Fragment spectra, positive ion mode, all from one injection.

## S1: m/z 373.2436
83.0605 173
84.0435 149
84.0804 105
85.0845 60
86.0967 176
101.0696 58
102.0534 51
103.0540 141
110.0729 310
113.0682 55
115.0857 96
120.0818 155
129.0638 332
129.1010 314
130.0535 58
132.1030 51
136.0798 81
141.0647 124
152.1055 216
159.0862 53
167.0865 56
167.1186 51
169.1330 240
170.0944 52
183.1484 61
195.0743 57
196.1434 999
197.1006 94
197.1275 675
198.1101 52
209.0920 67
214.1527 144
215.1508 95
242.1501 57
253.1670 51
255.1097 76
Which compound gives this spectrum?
Likely formula C17H32N4O5 ([M+H]+, ion C17H33N4O5+). This scan alone may not settle the call. Confidence 0.91. Elutes at 192 s.
Peak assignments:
- 242.1501 = C11H20N3O3+
- 214.1527 = C10H20N3O2+
- 197.1275 = C10H17N2O2+
- 196.1434 = C10H18N3O+
- 195.0743 = C9H11N2O3+
- 183.1484 = C10H19N2O+
- 169.1330 = C9H17N2O+
- 159.0862 = C5H11N4O2+
- 152.1055 = C9H14NO+
- 141.0647 = C6H9N2O2+
- 129.1010 = C6H13N2O+
- 115.0857 = C5H11N2O+
- 103.0540 = C8H7+
- 101.0696 = C4H9N2O+
- 86.0967 = C5H12N+
- 84.0804 = C5H10N+
- 84.0435 = C4H6NO+
- 83.0605 = C4H7N2+

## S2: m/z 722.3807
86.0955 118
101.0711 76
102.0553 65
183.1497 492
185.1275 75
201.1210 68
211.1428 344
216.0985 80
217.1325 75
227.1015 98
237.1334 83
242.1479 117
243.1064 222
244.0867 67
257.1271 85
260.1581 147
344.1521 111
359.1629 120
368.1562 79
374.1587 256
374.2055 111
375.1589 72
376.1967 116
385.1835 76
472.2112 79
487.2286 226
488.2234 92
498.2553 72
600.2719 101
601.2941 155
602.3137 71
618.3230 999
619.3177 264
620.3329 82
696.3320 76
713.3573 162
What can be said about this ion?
Fragments with one fitting formula: 102.0553 C4H8NO2+, 101.0711 C4H9N2O+, 86.0955 C5H12N+. No confident formula. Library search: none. Elutes at 252 s.

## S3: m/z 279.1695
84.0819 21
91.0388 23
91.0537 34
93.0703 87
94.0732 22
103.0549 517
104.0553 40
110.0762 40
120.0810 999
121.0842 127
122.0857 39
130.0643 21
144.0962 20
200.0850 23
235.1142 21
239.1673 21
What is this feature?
Tentatively 2-[[(2S)-2-amino-3-phenylpropanoyl]amino]hexanoic acid, CCCCC(NC(=O)C(N)Cc1ccccc1)C(=O)O or a related isomer (C15H22N2O3, [M+H]+). Confidence 0.52. Elutes at 190 s.
Peak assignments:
- 120.0810 = C8H10N+
- 103.0549 = C8H7+
- 93.0703 = C7H9+

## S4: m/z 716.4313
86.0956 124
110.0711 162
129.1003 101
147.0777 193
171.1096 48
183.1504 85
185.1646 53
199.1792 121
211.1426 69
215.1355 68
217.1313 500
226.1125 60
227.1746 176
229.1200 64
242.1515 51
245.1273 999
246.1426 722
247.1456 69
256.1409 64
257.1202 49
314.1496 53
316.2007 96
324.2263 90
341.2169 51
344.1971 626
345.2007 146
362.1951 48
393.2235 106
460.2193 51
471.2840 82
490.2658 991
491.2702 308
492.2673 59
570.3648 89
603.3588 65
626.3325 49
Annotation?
Likely formula C36H57N7O8 ([M+H]+, ion C36H58N7O8+). Class: Polypeptides. Confidence 0.84. Elutes at 247 s.
Peak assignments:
- 570.3648 = C31H48N5O5+
- 492.2673 = C25H38N3O7+
- 490.2658 = C24H36N5O6+
- 471.2840 = C27H39N2O5+
- 460.2193 = C22H30N5O6+
- 324.2263 = C17H30N3O3+
- 316.2007 = C18H26N3O2+
- 314.1496 = C17H20N3O3+
- 245.1273 = C14H17N2O2+
- 227.1746 = C12H23N2O2+
- 226.1125 = C5H16N5O5+
- 211.1426 = C11H19N2O2+
- 199.1792 = C11H23N2O+
- 185.1646 = C10H21N2O+
- 147.0777 = C8H9N3+•
- 110.0711 = C5H8N3+
- 86.0956 = C5H12N+

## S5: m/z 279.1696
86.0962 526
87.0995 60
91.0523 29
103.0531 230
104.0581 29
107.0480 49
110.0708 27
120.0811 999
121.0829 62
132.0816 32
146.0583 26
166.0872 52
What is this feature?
Tentatively H-Phe-Leu-OH, CC(C)CC(NC(=O)C(N)Cc1ccccc1)C(=O)O or a related isomer (C15H22N2O3, [M+H]+). Confidence 0.53. Elutes at 195 s.
Peak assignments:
- 120.0811 = C8H10N+
- 107.0480 = C7H7O+
- 103.0531 = C8H7+
- 86.0962 = C5H12N+

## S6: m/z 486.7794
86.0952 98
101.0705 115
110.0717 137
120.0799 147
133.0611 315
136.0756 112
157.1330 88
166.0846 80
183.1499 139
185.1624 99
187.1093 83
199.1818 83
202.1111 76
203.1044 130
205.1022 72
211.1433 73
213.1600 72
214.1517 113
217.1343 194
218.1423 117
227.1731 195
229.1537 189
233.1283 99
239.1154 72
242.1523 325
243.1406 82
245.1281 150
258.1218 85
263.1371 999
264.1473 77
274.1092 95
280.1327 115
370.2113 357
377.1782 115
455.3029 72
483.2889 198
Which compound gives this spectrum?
Fragments with one fitting formula: 120.0799 C8H10N+, 101.0705 C4H9N2O+, 86.0952 C5H12N+. No confident formula. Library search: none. Elutes at 248 s.

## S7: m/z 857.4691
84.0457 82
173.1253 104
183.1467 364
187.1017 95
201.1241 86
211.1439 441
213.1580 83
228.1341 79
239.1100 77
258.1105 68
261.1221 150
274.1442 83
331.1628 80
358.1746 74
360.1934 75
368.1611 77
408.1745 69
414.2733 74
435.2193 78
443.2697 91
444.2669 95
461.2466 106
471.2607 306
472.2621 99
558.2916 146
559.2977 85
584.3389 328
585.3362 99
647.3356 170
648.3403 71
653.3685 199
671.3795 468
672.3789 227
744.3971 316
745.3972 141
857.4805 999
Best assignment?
Best ion formula, uncertain: C42H65N8O11+. Confidence 0.69. Elutes at 226 s.
Peak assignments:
- 857.4805 = precursor
- 744.3971 = C41H54N5O8+
- 414.2733 = C24H36N3O3+
- 261.1221 = C14H17N2O3+
- 228.1341 = C10H18N3O3+
- 213.1580 = C11H21N2O2+
- 211.1439 = C11H19N2O2+
- 201.1241 = C9H17N2O3+

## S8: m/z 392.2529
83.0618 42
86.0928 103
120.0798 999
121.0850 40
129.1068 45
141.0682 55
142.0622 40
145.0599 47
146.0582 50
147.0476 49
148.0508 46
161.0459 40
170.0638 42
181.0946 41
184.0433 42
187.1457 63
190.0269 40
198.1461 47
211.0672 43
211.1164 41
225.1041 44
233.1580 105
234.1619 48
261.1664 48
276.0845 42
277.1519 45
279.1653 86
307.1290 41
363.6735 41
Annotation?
Likely formula C21H33N3O4 ([M+H]+, ion C21H34N3O4+). Confidence 0.80. Elutes at 242 s.
Structure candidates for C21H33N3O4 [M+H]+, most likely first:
- Ile-Phe-Leu, CCC(C)C(N)C(=O)NC(Cc1ccccc1)C(=O)NC(CC(C)C)C(=O)O 15%
- Leu-Phe-Leu, CC(C)CC(N)C(=O)NC(Cc1ccccc1)C(=O)NC(CC(C)C)C(=O)O 14%
- Ile-Phe-Ile, CCC(C)C(N)C(=O)NC(Cc1ccccc1)C(=O)NC(C(=O)O)C(C)CC 8%
- Phe-Leu-Ile, CCC(C)C(NC(=O)C(CC(C)C)NC(=O)C(N)Cc1ccccc1)C(=O)O 8%
- Phe-Ile-Ile, CCC(C)C(NC(=O)C(NC(=O)C(N)Cc1ccccc1)C(C)CC)C(=O)O 7%
- not listed 48%
Peak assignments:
- 277.1519 = C15H21N2O3+
- 148.0508 = C7H6N3O+
- 145.0599 = C5H9N2O3+
- 141.0682 = C11H9+
- 120.0798 = C8H10N+

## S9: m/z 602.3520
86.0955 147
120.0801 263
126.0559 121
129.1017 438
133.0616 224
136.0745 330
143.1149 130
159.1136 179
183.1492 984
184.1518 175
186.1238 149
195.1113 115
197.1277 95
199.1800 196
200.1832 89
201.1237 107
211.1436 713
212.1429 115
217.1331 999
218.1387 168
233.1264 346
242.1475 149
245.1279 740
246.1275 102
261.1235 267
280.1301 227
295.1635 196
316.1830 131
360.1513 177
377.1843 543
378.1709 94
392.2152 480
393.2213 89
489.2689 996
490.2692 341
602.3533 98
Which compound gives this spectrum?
Best ion formula, uncertain: C31H48N5O7+. Confidence 0.54. Elutes at 234 s.
Peak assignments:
- 602.3533 = precursor
- 490.2692 = C29H36N3O4+
- 489.2689 = C25H37N4O6+
- 377.1843 = C20H27NO6+•
- 316.1830 = C9H26N5O7+
- 295.1635 = C15H23N2O4+
- 261.1235 = C14H17N2O3+
- 246.1275 = C18H16N+
- 245.1279 = C14H17N2O2+
- 242.1475 = C11H20N3O3+
- 217.1331 = C13H17N2O+
- 212.1429 = C15H18N+
- 211.1436 = C11H19N2O2+
- 201.1237 = C9H17N2O3+
- 199.1800 = C11H23N2O+
- 197.1277 = C10H17N2O2+
- 195.1113 = C10H15N2O2+
- 186.1238 = C8H16N3O2+
- 183.1492 = C10H19N2O+
- 136.0745 = C8H10NO+
- 129.1017 = C6H13N2O+
- 120.0801 = C8H10N+
- 86.0955 = C5H12N+

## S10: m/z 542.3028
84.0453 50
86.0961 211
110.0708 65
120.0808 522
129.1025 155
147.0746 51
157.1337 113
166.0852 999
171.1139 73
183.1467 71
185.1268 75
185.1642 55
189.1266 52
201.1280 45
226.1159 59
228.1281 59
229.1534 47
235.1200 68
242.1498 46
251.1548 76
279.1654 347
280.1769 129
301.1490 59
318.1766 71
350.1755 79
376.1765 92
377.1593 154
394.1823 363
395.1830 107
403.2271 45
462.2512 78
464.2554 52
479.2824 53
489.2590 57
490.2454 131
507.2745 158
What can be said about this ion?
Fragments with one fitting formula: 157.1337 C8H17N2O+, 129.1025 C6H13N2O+, 120.0808 C8H10N+, 86.0961 C5H12N+. Often a marker: 120.0808 (phenylalanine immonium), 86.0961 (leucine or isoleucine immonium); isomers are possible. No confident formula. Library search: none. Elutes at 238 s.

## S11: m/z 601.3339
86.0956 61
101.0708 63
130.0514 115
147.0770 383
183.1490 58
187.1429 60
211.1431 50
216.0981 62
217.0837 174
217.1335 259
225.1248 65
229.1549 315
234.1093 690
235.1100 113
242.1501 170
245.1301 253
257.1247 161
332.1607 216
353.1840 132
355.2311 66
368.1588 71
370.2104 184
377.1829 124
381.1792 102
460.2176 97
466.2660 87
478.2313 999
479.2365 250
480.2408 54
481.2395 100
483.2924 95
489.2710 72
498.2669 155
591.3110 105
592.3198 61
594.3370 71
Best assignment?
Fragments with one fitting formula: 101.0708 C4H9N2O+, 86.0956 C5H12N+. No confident formula. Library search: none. Elutes at 238 s.

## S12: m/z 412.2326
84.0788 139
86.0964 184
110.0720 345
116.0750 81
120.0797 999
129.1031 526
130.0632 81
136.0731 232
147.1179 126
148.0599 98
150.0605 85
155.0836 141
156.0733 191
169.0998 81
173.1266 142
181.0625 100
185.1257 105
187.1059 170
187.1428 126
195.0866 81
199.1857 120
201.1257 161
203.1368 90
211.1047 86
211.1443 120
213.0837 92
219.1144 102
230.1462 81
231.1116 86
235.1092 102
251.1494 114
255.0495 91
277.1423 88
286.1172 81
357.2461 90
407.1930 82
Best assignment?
Fragments with one fitting formula: 86.0964 C5H12N+. Often a marker: 86.0964 (leucine or isoleucine immonium); isomers are possible. No confident formula. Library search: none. Elutes at 199 s.

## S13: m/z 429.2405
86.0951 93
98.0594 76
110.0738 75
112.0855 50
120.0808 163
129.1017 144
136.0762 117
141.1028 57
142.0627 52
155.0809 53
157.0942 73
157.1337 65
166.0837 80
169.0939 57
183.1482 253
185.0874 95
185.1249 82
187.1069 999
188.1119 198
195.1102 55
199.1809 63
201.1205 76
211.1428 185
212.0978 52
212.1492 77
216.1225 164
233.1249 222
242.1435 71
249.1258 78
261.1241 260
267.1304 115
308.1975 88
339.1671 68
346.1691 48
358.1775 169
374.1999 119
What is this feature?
Fragments with one fitting formula: 157.1337 C8H17N2O+, 141.1028 C7H13N2O+, 136.0762 C8H10NO+, 120.0808 C8H10N+, 86.0951 C5H12N+. Often a marker: 120.0808 (phenylalanine immonium); isomers are possible. No confident formula. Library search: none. Elutes at 225 s.

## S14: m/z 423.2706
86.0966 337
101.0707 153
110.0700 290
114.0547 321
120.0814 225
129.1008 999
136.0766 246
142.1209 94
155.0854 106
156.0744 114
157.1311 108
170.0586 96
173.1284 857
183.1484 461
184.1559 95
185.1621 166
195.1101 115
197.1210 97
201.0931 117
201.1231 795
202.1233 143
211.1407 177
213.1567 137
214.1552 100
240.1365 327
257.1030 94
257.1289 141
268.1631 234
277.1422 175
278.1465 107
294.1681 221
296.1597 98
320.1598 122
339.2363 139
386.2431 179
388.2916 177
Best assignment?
Fragments with one fitting formula: 155.0854 C12H11+, 120.0814 C8H10N+, 114.0547 C5H8NO2+, 101.0707 C4H9N2O+, 86.0966 C5H12N+. Often a marker: 120.0814 (phenylalanine immonium), 86.0966 (leucine or isoleucine immonium); isomers are possible. No confident formula. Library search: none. Elutes at 215 s.

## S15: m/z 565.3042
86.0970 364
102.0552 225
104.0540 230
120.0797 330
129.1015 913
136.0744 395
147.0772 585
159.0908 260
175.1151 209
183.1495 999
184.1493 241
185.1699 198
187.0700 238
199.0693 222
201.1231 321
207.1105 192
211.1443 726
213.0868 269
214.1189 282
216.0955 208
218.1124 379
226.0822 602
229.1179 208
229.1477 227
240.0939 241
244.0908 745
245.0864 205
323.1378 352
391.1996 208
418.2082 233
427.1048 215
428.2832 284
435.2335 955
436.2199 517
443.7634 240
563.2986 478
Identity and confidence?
Fragments with one fitting formula: 159.0908 C10H11N2+, 102.0552 C4H8NO2+, 86.0970 C5H12N+. Often a marker: 159.0908 (tryptophan immonium), 86.0970 (leucine or isoleucine immonium); isomers are possible. No confident formula. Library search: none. Elutes at 207 s.

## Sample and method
Source: Mus musculus
Instrument: maXis
Preparation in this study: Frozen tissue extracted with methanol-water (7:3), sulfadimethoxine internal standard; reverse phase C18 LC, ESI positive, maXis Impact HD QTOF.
Run details: method: C18 reverse phase, ESI positive, maXis Impact HD; extract: methanol-water (7:3); health: healthy; treatment: gavage of Glycocholic acid; background: antibiotic treated (ampicillin, vancomycin, neomycin, metronidazole); material: stomach
Project: Antibiotic Mice All Tissue
